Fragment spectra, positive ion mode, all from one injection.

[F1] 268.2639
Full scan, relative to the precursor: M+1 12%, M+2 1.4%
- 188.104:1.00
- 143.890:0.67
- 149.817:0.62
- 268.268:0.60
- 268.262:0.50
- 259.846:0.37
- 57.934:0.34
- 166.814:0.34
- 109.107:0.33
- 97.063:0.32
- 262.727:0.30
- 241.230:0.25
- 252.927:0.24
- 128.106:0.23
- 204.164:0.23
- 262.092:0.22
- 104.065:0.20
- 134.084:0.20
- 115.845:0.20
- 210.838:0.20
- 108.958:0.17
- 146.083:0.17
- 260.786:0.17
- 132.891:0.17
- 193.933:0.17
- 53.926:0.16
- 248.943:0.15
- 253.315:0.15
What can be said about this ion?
Best ion formula, uncertain: C17H34NO+. This scan alone may not settle the call. Some main peaks are unassigned, so the spectrum may be mixed. Elutes at 652 s. CE 15.

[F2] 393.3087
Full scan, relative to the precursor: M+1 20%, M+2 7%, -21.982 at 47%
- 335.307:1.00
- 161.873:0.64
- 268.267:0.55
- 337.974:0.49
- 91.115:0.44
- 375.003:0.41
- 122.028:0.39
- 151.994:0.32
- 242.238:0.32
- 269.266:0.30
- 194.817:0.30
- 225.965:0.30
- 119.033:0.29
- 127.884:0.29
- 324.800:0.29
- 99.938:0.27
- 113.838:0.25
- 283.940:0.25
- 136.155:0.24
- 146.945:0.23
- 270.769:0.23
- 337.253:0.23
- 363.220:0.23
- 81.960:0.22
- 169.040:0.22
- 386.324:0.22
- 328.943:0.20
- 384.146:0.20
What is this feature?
Best ion formula, uncertain: C21H42N2NaO3+. Another ion of the same compound would help confirm this. Some main peaks are unassigned, so the spectrum may be mixed. Elutes at 652 s. CE 15.

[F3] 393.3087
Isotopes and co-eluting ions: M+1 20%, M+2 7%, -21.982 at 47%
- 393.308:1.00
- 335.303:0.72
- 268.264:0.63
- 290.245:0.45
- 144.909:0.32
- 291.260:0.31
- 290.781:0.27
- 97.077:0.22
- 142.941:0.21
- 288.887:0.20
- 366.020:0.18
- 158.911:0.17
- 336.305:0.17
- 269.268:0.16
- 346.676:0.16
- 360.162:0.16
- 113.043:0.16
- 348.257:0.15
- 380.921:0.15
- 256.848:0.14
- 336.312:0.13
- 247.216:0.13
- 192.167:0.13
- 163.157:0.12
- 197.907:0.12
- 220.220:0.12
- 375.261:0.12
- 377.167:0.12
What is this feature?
Best ion formula, uncertain: C21H42N2NaO3+. Another ion of the same compound would help confirm this. Elutes at 652 s. CE 15.

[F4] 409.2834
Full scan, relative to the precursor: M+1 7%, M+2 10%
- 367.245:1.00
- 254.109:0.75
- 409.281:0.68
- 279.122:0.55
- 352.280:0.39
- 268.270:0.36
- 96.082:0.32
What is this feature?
[M+K]+ of C21H42N2O3; a weak lead is Myristamidopropyl betaine, CCCCCCCCCCCCCC(=O)NCCC[N+](C)(C)CC(=O)[O-] or something close to it. Another ion of the same compound would help confirm this. (p = 0.61). Elutes at 654 s. CE 15.
Peak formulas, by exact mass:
- 409.281 C21H42KN2O3+ (precursor)
- 352.280 C21H38NO3+ (H4KN lost)
- 96.082 C6H10N+

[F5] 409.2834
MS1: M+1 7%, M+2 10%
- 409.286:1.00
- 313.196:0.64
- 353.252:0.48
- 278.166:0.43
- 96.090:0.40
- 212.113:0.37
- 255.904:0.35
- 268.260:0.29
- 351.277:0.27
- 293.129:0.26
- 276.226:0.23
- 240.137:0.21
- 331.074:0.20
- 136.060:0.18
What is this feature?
Best ion formula, uncertain: C21H42KN2O3+. Another ion of the same compound would help confirm this. Elutes at 654 s. CE 15.

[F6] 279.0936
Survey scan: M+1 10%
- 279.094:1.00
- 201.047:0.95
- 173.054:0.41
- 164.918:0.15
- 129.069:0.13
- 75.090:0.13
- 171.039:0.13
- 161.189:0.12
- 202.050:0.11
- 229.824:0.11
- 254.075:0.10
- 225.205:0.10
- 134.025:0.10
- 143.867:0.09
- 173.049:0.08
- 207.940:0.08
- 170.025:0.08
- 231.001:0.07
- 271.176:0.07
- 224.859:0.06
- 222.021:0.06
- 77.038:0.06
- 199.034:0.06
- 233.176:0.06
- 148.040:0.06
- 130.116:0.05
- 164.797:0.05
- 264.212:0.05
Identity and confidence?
[M+H]+ of C18H15OP; best candidate, uncertain: Triphenylphosphine oxide, O=P(c1ccccc1)(c1ccccc1)c1ccccc1. Elutes at 655 s. CE 15.

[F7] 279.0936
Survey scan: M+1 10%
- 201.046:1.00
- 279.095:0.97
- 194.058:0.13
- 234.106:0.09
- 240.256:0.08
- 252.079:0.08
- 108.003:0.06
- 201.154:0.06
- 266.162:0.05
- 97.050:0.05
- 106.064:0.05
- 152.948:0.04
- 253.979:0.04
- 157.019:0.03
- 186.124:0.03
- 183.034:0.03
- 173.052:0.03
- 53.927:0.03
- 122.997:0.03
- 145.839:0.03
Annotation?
Likely Triphenylphosphine oxide, O=P(c1ccccc1)(c1ccccc1)c1ccccc1 (C18H15OP, [M+H]+). Likely class: Benzene and substituted derivatives. (p = 0.87). Elutes at 655 s. CE 15.
Peak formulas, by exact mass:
- 279.095 C18H16OP+ (precursor)
- 201.046 C12H10OP+ (piece *P(=O)(c1ccccc1)c1ccccc1)
Structure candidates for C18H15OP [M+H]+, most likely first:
- 0.87 Triphenylphosphine oxide, O=P(c1ccccc1)(c1ccccc1)c1ccccc1
- 0.13 something else

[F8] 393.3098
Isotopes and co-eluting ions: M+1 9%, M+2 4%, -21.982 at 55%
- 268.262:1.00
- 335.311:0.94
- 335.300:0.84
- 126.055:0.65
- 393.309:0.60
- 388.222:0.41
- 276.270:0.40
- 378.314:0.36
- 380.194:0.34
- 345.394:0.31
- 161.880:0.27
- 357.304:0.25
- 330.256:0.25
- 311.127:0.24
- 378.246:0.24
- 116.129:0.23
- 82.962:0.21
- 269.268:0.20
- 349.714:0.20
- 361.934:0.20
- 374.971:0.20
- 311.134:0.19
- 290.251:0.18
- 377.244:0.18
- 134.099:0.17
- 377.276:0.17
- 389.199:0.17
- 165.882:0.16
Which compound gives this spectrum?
Best ion formula, uncertain: C21H42N2NaO3+. Another ion of the same compound would help confirm this. Elutes at 662 s. CE 15.

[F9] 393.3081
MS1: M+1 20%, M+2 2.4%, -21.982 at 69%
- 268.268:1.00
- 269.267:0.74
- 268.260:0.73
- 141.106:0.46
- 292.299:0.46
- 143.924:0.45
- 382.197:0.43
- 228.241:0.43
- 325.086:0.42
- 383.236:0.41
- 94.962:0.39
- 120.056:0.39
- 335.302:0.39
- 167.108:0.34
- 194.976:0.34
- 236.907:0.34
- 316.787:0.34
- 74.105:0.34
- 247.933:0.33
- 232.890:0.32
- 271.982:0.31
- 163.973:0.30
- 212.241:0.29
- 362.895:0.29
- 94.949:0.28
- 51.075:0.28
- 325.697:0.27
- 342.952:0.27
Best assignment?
Best ion formula, uncertain: C21H42N2NaO3+. Another ion of the same compound would help confirm this. Some main peaks are unassigned, so the spectrum may be mixed. Elutes at 672 s. CE 15.

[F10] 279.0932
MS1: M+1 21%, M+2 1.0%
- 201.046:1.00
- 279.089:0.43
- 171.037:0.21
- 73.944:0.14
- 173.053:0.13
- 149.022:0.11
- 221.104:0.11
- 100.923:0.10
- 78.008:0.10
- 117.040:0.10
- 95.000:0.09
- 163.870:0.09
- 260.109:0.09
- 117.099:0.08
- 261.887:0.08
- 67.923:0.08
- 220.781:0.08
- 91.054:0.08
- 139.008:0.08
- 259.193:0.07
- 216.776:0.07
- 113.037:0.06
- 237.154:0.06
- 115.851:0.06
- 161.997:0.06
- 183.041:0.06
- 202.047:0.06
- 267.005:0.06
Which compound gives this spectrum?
[M+H]+ of C18H15OP; best candidate, uncertain: Triphenylphosphine oxide, O=P(c1ccccc1)(c1ccccc1)c1ccccc1. Likely class: Benzene and substituted derivatives. (p = 0.62). Elutes at 675 s. CE 15.
Peak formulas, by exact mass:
- 279.089 C18H16OP+ (precursor)
- 201.046 C12H10OP+ (C6H6 lost)
Structure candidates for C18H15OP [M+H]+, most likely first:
- 0.62 Triphenylphosphine oxide, O=P(c1ccccc1)(c1ccccc1)c1ccccc1
- 0.38 something else

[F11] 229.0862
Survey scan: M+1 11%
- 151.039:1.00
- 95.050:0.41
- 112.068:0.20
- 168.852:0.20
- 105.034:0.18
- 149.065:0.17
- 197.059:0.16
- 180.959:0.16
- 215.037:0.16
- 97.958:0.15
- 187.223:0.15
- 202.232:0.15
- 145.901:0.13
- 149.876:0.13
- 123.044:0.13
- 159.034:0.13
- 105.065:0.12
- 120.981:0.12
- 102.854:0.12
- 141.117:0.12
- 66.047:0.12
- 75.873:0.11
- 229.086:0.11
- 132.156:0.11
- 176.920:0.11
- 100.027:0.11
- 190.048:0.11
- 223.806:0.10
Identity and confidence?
Best ion formula, uncertain: C14H13O3+. Some main peaks are unassigned, so the spectrum may be mixed. Elutes at 684 s. CE 15.

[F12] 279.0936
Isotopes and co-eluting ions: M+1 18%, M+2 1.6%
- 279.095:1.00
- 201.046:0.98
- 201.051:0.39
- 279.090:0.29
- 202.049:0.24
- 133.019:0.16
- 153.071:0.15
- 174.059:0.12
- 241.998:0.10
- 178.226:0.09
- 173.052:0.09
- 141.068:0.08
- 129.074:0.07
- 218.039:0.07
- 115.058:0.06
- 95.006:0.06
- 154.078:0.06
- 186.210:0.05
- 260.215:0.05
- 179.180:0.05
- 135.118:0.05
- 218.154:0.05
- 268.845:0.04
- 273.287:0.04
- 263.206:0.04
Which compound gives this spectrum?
Likely Triphenylphosphine oxide, O=P(c1ccccc1)(c1ccccc1)c1ccccc1 (C18H15OP, [M+H]+). Likely class: Benzene and substituted derivatives. (p = 0.87). Elutes at 686 s. CE 15.
Peak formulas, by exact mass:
- 279.095 C18H16OP+ (precursor)
- 279.090 C18H16OP+ (precursor)
- 201.046 C12H10OP+ (piece *P(=O)(c1ccccc1)c1ccccc1)
Structure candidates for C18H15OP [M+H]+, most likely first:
- 0.87 Triphenylphosphine oxide, O=P(c1ccccc1)(c1ccccc1)c1ccccc1
- 0.13 something else

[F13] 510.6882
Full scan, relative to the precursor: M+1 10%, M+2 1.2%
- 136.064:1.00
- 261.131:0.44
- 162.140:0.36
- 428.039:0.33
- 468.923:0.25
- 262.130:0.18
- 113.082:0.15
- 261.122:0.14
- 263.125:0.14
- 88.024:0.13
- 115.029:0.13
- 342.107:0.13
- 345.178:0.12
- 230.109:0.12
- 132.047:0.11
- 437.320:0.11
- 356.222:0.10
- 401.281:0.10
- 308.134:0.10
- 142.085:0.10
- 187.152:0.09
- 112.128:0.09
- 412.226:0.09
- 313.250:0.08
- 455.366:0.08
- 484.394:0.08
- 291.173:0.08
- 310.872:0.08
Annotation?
Reads as multiply charged ion. Another ion of the same compound would help confirm this. (p = 0.90). Elutes at 693 s. CE 15.

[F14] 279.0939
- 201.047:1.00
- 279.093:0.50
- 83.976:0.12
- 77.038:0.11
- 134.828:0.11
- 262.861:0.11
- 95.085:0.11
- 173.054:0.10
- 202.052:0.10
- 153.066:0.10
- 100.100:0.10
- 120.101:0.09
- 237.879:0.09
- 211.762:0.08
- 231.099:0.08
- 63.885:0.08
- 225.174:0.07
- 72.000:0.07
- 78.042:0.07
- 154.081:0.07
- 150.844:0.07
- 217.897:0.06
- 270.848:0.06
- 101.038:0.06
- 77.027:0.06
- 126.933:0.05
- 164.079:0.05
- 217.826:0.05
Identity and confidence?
[M+H]+ of C18H15OP; best candidate, uncertain: Triphenylphosphine oxide, O=P(c1ccccc1)(c1ccccc1)c1ccccc1. Likely class: Benzene and substituted derivatives. (p = 0.62). Elutes at 696 s. CE 15.
Peak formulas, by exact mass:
- 279.093 C18H16OP+ (precursor)
- 201.047 C12H10OP+ (C6H6 lost)
Structure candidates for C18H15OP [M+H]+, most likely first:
- 0.62 Triphenylphosphine oxide, O=P(c1ccccc1)(c1ccccc1)c1ccccc1
- 0.38 something else

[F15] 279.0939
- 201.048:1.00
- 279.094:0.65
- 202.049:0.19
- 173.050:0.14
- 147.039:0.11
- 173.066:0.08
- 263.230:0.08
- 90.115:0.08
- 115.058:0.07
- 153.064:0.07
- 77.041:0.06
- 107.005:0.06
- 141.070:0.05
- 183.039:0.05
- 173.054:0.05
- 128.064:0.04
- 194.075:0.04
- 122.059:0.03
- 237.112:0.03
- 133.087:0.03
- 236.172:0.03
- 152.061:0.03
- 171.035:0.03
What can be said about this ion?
[M+H]+ of C18H15OP; best candidate, uncertain: Triphenylphosphine oxide, O=P(c1ccccc1)(c1ccccc1)c1ccccc1. Likely class: Benzene and substituted derivatives. This scan alone may not settle the call. (p = 0.58). Elutes at 697 s. CE 15.
Peak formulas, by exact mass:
- 279.094 C18H16OP+ (precursor)
- 201.048 C12H10OP+ (C6H6 lost)
Structure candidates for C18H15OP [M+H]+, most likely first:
- 0.58 Triphenylphosphine oxide, O=P(c1ccccc1)(c1ccccc1)c1ccccc1
- 0.42 something else

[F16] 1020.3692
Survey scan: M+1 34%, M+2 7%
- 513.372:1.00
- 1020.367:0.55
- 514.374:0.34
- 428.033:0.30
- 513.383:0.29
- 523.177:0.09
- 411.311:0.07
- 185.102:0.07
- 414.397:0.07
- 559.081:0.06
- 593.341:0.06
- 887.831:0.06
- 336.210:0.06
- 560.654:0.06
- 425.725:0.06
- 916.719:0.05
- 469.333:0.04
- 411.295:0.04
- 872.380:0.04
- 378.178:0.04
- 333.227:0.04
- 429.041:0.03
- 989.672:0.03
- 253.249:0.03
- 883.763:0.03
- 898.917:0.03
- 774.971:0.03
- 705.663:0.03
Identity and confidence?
Ion C38H69N7O17P3S+, likely [M+H]+ of C38H68N7O17P3S; structure open. (p = 0.74). Elutes at 697 s. CE 15.
Structure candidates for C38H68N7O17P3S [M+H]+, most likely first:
- 0.18 2-methylhexadecanoyl-CoA, CCCCCCCCCCCCCCC(C)C(=O)SCCNC(=O)CCNC(=O)C(O)C(C)(C)COP(=O)(O)OP(=O)(O)OCC1OC(n2cnc3c(N)ncnc32)C(O)C1OP(=O)(O)O
- 0.12 CCCCCCCCCCCCCCCC(=O)CSCCNC(=O)CCNC(=O)C(O)C(C)(C)COP(=O)(O)OP(=O)(O)OCC1OC(n2cnc3c(N)ncnc32)C(O)C1OP(=O)(O)O
- 0.11 isoheptadecanoyl-coA, CC(C)CCCCCCCCCCCCCC(=O)SCCNC(=O)CCNC(=O)C(O)C(C)(C)COP(=O)(O)OP(=O)(O)OCC1OC(n2cnc3c(N)ncnc32)C(O)C1OP(=O)(O)O
- 0.09 heptadecanoyl-CoA, CCCCCCCCCCCCCCCCC(=O)SCCNC(=O)CCNC(=O)C(O)C(C)(C)COP(=O)(O)OP(=O)(O)OCC1OC(n2cnc3c(N)ncnc32)C(O)C1OP(=O)(O)O
- 0.09 3-methylpalmitoyl-CoA, CCCCCCCCCCCCCC(C)CC(=O)SCCNC(=O)CCNC(=O)C(O)C(C)(C)COP(=O)(O)OP(=O)(O)OCC1OC(n2cnc3c(N)ncnc32)C(O)C1OP(=O)(O)O
- 0.41 something else

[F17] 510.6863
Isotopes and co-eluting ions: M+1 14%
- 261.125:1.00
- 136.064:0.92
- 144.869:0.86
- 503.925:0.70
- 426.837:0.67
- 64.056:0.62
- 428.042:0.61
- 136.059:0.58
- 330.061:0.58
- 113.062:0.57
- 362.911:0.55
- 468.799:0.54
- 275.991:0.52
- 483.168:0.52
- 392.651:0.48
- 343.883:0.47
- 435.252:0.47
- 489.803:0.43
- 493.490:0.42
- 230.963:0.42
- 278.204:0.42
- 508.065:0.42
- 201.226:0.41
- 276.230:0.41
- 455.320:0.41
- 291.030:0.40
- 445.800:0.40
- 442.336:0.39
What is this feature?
Reads as multiply charged ion. Another ion of the same compound would help confirm this. (p = 0.90). Elutes at 703 s. CE 15.

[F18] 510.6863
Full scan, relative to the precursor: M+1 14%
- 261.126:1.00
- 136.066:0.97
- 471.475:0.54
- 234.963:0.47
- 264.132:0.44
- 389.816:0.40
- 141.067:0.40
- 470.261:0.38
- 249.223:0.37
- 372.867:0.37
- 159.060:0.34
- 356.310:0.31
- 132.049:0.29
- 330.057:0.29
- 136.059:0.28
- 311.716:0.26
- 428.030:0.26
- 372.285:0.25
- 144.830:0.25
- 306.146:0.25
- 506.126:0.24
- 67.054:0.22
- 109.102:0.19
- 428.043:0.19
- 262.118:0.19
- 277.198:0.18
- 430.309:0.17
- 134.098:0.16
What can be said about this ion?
Reads as multiply charged ion. Another ion of the same compound would help confirm this. (p = 0.90). Elutes at 704 s. CE 15.

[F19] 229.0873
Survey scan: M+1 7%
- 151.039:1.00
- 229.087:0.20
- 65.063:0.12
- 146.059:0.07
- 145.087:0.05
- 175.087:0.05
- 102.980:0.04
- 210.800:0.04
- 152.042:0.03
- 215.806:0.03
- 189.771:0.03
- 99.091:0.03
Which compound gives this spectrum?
Ion C14H13O3+, likely [M+H]+ of C14H12O3; structure open. This scan alone may not settle the call. (p = 0.75). Elutes at 705 s. CE 15.
Peak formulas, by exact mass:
- 229.087 C14H13O3+ (precursor)
- 151.039 C8H7O3+ (C6H6 lost)

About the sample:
MS platform: Waters SYNAPT G2-S
